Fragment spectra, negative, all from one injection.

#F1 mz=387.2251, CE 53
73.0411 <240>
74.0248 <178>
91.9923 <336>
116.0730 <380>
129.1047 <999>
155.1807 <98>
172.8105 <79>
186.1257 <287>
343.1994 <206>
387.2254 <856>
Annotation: Likely formula C17H32N4O6 ([M-H]-, ion C17H31N4O6-). Elutes at 522 s.

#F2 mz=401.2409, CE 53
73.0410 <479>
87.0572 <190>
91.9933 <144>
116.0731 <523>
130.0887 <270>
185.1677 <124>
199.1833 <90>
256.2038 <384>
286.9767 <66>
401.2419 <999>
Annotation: Likely formula C18H34N4O6 ([M-H]-, ion C18H33N4O6-). Elutes at 522 s.

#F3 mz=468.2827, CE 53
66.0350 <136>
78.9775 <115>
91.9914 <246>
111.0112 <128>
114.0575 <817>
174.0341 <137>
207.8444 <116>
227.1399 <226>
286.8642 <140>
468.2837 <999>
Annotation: Low-mass fragments fit 66.0350 C4H4N-. Elutes at 522 s.

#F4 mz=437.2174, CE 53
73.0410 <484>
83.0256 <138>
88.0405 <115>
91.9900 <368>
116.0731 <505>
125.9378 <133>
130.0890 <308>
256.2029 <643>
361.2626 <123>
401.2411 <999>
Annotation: Likely formula C18H34N4O6 ([M+Cl]-, ion C18H34ClN4O6-). (p = 0.74). Elutes at 523 s.
Peak formulas, by exact mass: m/z 401.2411 C18H33N4O6- loss of HCl; m/z 256.2029 C13H26N3O2-; m/z 88.0405 C3H6NO2-; m/z 83.0256 C3H3N2O-; m/z 73.0410 C2H5N2O-
Possible structures for C18H34N4O6 [M+Cl]- (probability): CCC(C)C(NC(=O)C(C)NC(=O)C(N)C(C)O)C(=O)NC(C(=O)O)C(C)C (in silico): 7%; CC(C)CC(NC(=O)C(C)NC(=O)C(N)C(C)O)C(=O)NC(C(=O)O)C(C)C (in silico): 6%; other: 87%

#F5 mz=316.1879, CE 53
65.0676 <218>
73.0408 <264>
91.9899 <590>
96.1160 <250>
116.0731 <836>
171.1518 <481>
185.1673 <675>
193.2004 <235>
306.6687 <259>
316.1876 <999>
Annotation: Likely formula C14H27N3O5 ([M-H]-, ion C14H26N3O5-). Elutes at 523 s.

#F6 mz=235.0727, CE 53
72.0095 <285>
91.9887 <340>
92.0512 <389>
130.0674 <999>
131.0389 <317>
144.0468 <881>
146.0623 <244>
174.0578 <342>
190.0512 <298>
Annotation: Best ion formula, uncertain: C11H11N2O4-. Elutes at 526 s.

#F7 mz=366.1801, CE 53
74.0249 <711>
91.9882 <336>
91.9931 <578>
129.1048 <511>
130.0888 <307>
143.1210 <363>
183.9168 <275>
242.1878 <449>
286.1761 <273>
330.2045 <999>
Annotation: Composition C15H29ClN3O5-; not identified further. A better scan would help confirm this. Elutes at 526 s.

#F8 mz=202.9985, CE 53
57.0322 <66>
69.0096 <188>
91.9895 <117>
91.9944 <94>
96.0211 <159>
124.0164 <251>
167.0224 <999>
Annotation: Losses from the precursor: HCl to 167.0224. Low-mass fragments fit 69.0096 C2HN2O-. Elutes at 526 s.

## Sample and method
Acquired on: Thermo Q Exactive Orbitrap
This injection: run type: pooled QC; chromatography: HILIC; Merck SeQuant ZIC-HILIC (150 x 2.1 mm, 5 µm); treatment group: Quality Control; sample source: Quality Control; material: Duodenum
Data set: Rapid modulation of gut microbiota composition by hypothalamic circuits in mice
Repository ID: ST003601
